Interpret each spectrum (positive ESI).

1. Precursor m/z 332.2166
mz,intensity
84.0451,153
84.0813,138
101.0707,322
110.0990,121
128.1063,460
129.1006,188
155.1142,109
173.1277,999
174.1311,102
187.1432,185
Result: Likely formula C15H29N3O5 ([M+H]+, ion C15H30N3O5+). Observed at 139 s.
Assigned peaks: 187.1432 = C9H19N2O2+; 173.1277 = C8H17N2O2+; 128.1063 = C7H14NO+; 101.0707 = C4H9N2O+; 84.0813 = C5H10N+; 84.0451 = C4H6NO+
Candidates for C15H29N3O5 [M+H]+, with the chance of each: Thr-Val-Ile, CCC(C)C(NC(=O)C(NC(=O)C(N)C(C)O)C(C)C)C(=O)O: 19%; Thr-Val-Leu, CC(C)CC(NC(=O)C(NC(=O)C(N)C(C)O)C(C)C)C(=O)O: 17%; other: 64%

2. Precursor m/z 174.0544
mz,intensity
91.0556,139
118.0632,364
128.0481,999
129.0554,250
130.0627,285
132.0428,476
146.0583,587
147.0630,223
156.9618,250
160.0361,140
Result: Likely formula C10H7NO2 ([M+H]+, ion C10H8NO2+). Much of the strong signal is not assigned to this ion. Observed at 152 s.

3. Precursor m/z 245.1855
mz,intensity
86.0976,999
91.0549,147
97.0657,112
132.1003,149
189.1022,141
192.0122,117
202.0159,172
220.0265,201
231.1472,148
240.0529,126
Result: Ion formula probably C12H25N2O3+. This scan alone may not settle the call. Much of the strong signal is not assigned to this ion. Observed at 157 s.

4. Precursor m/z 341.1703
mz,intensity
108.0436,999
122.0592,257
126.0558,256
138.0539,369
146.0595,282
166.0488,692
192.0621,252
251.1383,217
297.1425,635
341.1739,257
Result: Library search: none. Candidate ion formulas, none certain: C16H25N2O6+ 0.22. Small ions: 126.0558 C6H8NO2+. Observed at 147 s.

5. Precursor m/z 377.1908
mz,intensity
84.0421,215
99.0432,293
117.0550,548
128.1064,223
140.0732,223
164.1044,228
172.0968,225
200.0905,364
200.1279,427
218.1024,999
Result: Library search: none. No confident formula. Small ions: 117.0550 C5H9O3+. Observed at 141 s.

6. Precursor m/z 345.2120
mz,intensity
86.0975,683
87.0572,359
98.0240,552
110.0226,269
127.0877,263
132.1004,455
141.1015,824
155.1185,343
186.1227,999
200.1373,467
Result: Likely formula C15H28N4O5 ([M+H]+, ion C15H29N4O5+). This scan alone may not settle the call. Observed at 138 s.
Assigned peaks: 186.1227 = C8H16N3O2+; 155.1185 = C8H15N2O+; 141.1015 = C7H13N2O+; 127.0877 = C6H11N2O+; 98.0240 = C4H4NO2+; 86.0975 = C5H12N+
Candidates for C15H28N4O5 [M+H]+, with the chance of each: Asn-Val-Leu, CC(C)CC(NC(=O)C(NC(=O)C(N)CC(N)=O)C(C)C)C(=O)O: 15%; Asn-Val-Ile, CCC(C)C(NC(=O)C(NC(=O)C(N)CC(N)=O)C(C)C)C(=O)O: 4%; other: 81%

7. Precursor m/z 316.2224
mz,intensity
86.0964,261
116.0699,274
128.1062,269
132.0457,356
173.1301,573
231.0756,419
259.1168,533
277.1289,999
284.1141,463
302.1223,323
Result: Ion formula probably C15H30N3O4+. The call may need more than this one scan. Much of the strong signal is not assigned to this ion. Observed at 119 s.

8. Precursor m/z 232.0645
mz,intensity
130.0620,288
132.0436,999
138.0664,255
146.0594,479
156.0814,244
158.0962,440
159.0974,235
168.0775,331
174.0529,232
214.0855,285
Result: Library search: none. No confident formula. Small ions: 158.0962 C11H12N+, 156.0814 C11H10N+. Observed at 145 s.

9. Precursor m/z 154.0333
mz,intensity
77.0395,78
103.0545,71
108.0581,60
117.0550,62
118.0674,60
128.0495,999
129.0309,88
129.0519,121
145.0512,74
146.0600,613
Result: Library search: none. No confident formula. Small ions: 77.0395 C6H5+. Observed at 146 s.

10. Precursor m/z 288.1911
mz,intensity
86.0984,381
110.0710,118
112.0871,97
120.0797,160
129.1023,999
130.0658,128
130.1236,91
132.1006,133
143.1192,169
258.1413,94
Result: Likely formula C13H25N3O4 ([M+H]+, ion C13H26N3O4+). Observed at 142 s.
Assigned peaks: 132.1006 = C6H14NO2+; 130.1236 = C7H16NO+; 130.0658 = C9H8N+; 129.1023 = C6H13N2O+; 120.0797 = C8H10N+; 112.0871 = C5H10N3+; 110.0710 = C5H8N3+
Candidates for C13H25N3O4 [M+H]+, with the chance of each: Gly-Val-Leu, CC(C)CC(NC(=O)C(NC(=O)CN)C(C)C)C(=O)O: 15%; Gly-Val-Ile, CCC(C)C(NC(=O)C(NC(=O)CN)C(C)C)C(=O)O: 9%; Gly-Ile-Val, CCC(C)C(NC(=O)CN)C(=O)NC(C(=O)O)C(C)C: 7%; Val-Gly-Ile, CCC(C)C(NC(=O)CNC(=O)C(N)C(C)C)C(=O)O: 6%; other: 63%

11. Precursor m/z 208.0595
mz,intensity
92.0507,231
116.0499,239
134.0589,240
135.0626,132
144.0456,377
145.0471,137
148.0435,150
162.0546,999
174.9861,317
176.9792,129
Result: Ion formula probably C10H10NO4+. Observed at 128 s.
Assigned peaks: 162.0546 = C9H8NO2+; 144.0456 = C9H6NO+; 134.0589 = C8H8NO+; 116.0499 = C8H6N+; 92.0507 = C6H6N+

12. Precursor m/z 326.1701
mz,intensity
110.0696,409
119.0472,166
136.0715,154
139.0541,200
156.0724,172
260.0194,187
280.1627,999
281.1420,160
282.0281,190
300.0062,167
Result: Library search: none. No confident formula. Mass differences fit CH2O2 to 280.1627. Observed at 116 s.

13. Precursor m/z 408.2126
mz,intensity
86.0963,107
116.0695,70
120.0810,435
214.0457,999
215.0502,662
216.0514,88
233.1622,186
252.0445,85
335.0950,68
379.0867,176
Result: Ion formula probably C20H30N3O6+. This scan alone may not settle the call. Observed at 152 s.
Assigned peaks: 214.0457 = C7H8N3O5+; 120.0810 = C8H10N+; 116.0695 = C5H10NO2+; 86.0963 = C5H12N+
Candidates for C20H29N3O6 [M+H]+, with the chance of each: Phe-Ile-Glu, CCC(C)C(NC(=O)C(N)Cc1ccccc1)C(=O)NC(CCC(=O)O)C(=O)O: 5%; Phe-Glu-Ile, CCC(C)C(NC(=O)C(CCC(=O)O)NC(=O)C(N)Cc1ccccc1)C(=O)O: 5%; Phe-Leu-Glu, CC(C)CC(NC(=O)C(N)Cc1ccccc1)C(=O)NC(CCC(=O)O)C(=O)O: 4%; other: 86%

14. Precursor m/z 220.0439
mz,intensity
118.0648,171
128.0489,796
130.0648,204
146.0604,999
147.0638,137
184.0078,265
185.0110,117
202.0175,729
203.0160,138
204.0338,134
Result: Likely formula C11H9NO2S ([M+H]+, ion C11H10NO2S+). This scan alone may not settle the call. Observed at 149 s.
Assigned peaks: 203.0160 = C11H7O2S+; 146.0604 = C9H8NO+; 130.0648 = C9H8N+; 128.0489 = C9H6N+; 118.0648 = C8H8N+

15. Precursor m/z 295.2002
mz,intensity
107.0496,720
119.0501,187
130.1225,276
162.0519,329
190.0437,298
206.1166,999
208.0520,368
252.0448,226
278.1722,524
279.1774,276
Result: Composition C16H27N2O3+; not identified further. This scan alone may not settle the call. Much of the strong signal is not assigned to this ion. Observed at 115 s.

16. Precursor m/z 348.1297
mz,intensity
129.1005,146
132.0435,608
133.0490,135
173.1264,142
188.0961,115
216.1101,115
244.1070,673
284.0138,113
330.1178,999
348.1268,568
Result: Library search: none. No confident formula. Mass differences fit H2O to 330.1178. Observed at 145 s.

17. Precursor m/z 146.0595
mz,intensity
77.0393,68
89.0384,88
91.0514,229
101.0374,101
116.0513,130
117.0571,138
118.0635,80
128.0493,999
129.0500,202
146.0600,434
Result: Composition C9H8NO+; not identified further. This scan alone may not settle the call. Observed at 148 s.
Assigned peaks: 146.0600 = C9H8NO+ precursor; 128.0493 = C9H6N+; 101.0374 = C8H5+; 89.0384 = C7H5+; 77.0393 = C6H5+

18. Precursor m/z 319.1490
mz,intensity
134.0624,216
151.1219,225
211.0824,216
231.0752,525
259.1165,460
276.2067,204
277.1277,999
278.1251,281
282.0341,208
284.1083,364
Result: Ion formula probably C14H19N6O3+. This scan alone may not settle the call. Observed at 114 s.

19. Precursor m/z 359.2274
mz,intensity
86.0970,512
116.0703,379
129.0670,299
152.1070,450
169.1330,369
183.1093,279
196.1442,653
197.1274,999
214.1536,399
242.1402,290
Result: Likely formula C16H30N4O5 ([M+H]+, ion C16H31N4O5+). This scan alone may not settle the call. Observed at 136 s.
Assigned peaks: 242.1402 = C12H20NO4+; 214.1536 = C10H20N3O2+; 197.1274 = C10H17N2O2+; 196.1442 = C10H18N3O+; 183.1093 = C4H15N4O4+; 169.1330 = C9H17N2O+; 152.1070 = C9H14NO+; 129.0670 = C5H9N2O2+; 116.0703 = C5H10NO2+; 86.0970 = C5H12N+
Candidates for C16H30N4O5 [M+H]+, with the chance of each: Gln-Leu-Val, CC(C)CC(NC(=O)C(N)CCC(N)=O)C(=O)NC(C(=O)O)C(C)C: 12%; Gln-Ile-Val, CCC(C)C(NC(=O)C(N)CCC(N)=O)C(=O)NC(C(=O)O)C(C)C: 3%; other: 85%

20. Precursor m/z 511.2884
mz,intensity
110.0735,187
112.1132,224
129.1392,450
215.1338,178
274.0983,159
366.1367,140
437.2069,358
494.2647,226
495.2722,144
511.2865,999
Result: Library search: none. No confident formula. Small ions: 129.1392 C7H17N2+, 112.1132 C7H14N+. Observed at 139 s.

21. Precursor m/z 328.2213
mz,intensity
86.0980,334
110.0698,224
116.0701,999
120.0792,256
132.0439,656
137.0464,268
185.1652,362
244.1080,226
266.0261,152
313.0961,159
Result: Ion formula probably C16H30N3O4+. This scan alone may not settle the call. Observed at 146 s.
Assigned peaks: 185.1652 = C10H21N2O+; 132.0439 = C8H6NO+; 116.0701 = C5H10NO2+
Candidates for C16H29N3O4 [M+H]+, with the chance of each: Ile-Val-Pro, CCC(C)C(N)C(=O)NC(C(=O)N1CCCC1C(=O)O)C(C)C: 10%; Val-Ile-Pro, CCC(C)C(NC(=O)C(N)C(C)C)C(=O)N1CCCC1C(=O)O: 9%; Leu-Val-Pro, CC(C)CC(N)C(=O)NC(C(=O)N1CCCC1C(=O)O)C(C)C: 9%; Val-Leu-Pro, CC(C)CC(NC(=O)C(N)C(C)C)C(=O)N1CCCC1C(=O)O: 6%; other: 66%

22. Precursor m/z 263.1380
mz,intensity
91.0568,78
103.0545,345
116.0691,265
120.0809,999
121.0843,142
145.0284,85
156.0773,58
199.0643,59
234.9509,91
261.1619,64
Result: Likely formula C14H18N2O3 ([M+H]+, ion C14H19N2O3+). Observed at 135 s.
Assigned peaks: 145.0284 = C9H5O2+; 120.0809 = C8H10N+; 103.0545 = C8H7+

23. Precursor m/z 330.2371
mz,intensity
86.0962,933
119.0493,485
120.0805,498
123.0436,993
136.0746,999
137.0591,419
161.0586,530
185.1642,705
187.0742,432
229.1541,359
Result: Ion formula probably C16H32N3O4+. This scan alone may not settle the call. Observed at 158 s.
Assigned peaks: 229.1541 = C11H21N2O3+; 185.1642 = C10H21N2O+; 137.0591 = C8H9O2+; 136.0746 = C8H10NO+; 123.0436 = C7H7O2+; 120.0805 = C8H10N+; 119.0493 = C8H7O+; 86.0962 = C5H12N+

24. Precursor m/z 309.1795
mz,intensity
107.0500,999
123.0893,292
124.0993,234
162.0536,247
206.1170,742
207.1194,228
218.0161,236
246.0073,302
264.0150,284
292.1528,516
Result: Ion formula probably C16H25N2O4+. This scan alone may not settle the call. Much of the strong signal is not assigned to this ion. Observed at 110 s.

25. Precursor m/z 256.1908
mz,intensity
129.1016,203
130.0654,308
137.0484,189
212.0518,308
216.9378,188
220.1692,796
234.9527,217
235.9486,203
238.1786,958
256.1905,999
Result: Composition C14H26NO3+; not identified further. Observed at 143 s.

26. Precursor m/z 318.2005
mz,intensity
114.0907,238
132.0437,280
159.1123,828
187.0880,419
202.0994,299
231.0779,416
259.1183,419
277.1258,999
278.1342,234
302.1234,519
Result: Ion formula probably C14H28N3O5+. The call may need more than this one scan. Much of the strong signal is not assigned to this ion. Observed at 128 s.

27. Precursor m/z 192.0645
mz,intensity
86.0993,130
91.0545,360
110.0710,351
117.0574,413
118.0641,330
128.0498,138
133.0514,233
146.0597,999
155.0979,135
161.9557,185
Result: Ion formula probably C10H10NO3+. Observed at 127 s.
Assigned peaks: 146.0597 = C9H8NO+; 128.0498 = C9H6N+; 118.0641 = C8H8N+; 91.0545 = C7H7+

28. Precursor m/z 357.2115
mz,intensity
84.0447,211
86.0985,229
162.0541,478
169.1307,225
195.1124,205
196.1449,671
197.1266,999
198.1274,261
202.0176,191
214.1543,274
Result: Ion formula probably C16H29N4O5+. This scan alone may not settle the call. Observed at 109 s.

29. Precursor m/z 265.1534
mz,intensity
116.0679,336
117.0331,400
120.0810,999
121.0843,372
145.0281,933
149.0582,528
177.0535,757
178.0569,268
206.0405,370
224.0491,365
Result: Composition C14H21N2O3+; not identified further. This scan alone may not settle the call. Much of the strong signal is not assigned to this ion. Observed at 118 s.

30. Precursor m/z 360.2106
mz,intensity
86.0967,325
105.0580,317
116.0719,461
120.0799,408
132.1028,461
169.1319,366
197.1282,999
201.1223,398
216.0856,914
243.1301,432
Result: Likely formula C16H29N3O6 ([M+H]+, ion C16H30N3O6+). This scan alone may not settle the call. Observed at 159 s.
Assigned peaks: 216.0856 = C9H14NO5+; 201.1223 = C9H17N2O3+; 197.1282 = C10H17N2O2+; 132.1028 = C6H14NO2+; 120.0799 = C8H10N+; 116.0719 = C5H10NO2+; 86.0967 = C5H12N+

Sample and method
Source: Mus musculus
Acquired on: maXis
Sample: treatment stage: Post-treatment; treatment: drinking water only (control); material: feces; time: day after treatment: d17; method: C18 reverse phase, positive ESI LC-MS/MS
